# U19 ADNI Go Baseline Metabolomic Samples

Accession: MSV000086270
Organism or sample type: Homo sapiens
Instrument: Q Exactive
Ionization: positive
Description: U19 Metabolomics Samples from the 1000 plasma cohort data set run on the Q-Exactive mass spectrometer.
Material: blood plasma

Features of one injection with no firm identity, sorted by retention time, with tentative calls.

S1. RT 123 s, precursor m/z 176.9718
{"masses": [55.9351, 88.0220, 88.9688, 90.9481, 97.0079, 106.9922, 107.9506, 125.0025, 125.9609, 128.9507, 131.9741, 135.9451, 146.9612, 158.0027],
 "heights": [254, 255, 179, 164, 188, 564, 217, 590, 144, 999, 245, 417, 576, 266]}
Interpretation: Likely inorganic or metal-containing ion.

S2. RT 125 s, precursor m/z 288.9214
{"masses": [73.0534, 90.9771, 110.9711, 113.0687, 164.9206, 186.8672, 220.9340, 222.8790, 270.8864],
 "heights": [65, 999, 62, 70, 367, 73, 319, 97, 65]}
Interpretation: Likely inorganic or metal-containing ion. This scan alone may not settle the call.

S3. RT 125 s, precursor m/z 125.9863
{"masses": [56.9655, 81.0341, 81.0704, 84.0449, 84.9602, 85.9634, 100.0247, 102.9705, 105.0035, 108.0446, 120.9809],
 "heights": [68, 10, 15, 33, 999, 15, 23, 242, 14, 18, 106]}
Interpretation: Reads as calcium adduct ion (CaC3H4NO2+).

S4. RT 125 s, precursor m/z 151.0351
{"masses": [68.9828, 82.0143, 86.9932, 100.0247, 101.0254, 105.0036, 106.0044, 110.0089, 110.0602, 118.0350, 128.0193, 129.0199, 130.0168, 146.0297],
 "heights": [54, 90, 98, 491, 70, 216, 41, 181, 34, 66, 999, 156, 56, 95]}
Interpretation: Reads as magnesium adduct ion (MgC5H7N2O2+).

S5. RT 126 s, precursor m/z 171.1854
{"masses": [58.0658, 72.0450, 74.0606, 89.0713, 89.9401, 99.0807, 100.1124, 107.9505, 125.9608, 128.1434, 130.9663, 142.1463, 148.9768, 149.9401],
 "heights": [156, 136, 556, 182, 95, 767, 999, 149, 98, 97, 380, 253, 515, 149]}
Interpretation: Likely formula C10H22N2 ([M+H]+, ion C10H23N2+). Some main peaks are unassigned, so the spectrum may be mixed.

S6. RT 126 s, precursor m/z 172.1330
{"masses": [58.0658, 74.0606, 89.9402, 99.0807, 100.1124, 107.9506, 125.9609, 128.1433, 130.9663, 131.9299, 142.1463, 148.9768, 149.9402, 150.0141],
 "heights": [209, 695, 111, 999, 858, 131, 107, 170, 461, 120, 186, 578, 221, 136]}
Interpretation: Likely formula C9H17NO2 ([M+H]+, ion C9H18NO2+).
Assigned peaks: 128.1433: C8H18N+ (CO2 lost); 100.1124: C6H14N+ (C3H4O2 lost); 99.0807: C6H11O+ (C3H7NO lost); 74.0606: C3H8NO+ (C6H10O lost); 58.0658: C3H8N+

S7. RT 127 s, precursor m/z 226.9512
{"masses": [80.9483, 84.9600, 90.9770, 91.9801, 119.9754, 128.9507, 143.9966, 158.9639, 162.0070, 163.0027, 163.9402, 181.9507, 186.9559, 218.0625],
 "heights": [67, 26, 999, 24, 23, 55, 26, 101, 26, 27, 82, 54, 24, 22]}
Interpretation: Likely inorganic or metal-containing ion.

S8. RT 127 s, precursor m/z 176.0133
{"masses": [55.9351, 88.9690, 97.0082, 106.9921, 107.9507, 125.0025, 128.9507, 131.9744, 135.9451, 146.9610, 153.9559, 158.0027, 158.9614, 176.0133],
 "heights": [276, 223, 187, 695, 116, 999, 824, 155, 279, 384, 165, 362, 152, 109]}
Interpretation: Likely inorganic or metal-containing ion. This scan alone may not settle the call.

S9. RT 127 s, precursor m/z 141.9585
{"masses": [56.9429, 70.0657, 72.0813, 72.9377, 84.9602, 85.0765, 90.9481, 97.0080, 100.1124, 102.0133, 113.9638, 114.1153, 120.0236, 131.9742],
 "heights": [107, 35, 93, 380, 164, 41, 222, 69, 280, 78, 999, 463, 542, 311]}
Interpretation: Likely inorganic or metal-containing ion.

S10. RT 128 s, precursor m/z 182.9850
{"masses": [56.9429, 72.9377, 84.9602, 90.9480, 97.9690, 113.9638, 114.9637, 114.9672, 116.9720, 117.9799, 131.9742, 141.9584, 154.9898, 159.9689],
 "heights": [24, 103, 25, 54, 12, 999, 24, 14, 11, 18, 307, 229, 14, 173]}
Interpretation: Likely inorganic or metal-containing ion.

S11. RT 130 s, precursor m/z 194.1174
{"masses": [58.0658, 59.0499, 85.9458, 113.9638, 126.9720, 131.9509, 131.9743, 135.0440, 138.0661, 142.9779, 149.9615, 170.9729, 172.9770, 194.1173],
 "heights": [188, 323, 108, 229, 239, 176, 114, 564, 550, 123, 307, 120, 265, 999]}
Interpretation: Ion formula C11H16NO2+; adduct and structure open. This scan alone may not settle the call.

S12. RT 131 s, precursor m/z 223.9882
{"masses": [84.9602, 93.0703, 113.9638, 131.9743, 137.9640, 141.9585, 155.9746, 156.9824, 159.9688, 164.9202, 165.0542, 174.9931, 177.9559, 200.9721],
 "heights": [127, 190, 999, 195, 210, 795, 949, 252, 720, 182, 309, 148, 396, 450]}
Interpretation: Likely inorganic or metal-containing ion.

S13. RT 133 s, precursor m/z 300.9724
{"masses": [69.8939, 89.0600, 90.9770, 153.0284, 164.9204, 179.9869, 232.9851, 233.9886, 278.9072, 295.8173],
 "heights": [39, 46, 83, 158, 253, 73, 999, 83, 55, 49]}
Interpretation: Likely inorganic or metal-containing ion.

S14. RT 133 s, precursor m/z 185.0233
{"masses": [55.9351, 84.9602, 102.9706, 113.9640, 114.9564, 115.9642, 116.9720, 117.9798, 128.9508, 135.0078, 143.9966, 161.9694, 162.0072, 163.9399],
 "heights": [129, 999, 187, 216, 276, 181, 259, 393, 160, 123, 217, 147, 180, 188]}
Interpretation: Likely inorganic or metal-containing ion.

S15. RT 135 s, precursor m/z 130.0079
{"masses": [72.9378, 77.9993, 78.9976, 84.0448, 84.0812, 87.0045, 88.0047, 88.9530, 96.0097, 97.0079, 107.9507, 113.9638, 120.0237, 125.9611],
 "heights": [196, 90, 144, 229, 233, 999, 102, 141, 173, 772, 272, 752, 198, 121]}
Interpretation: Unassigned.
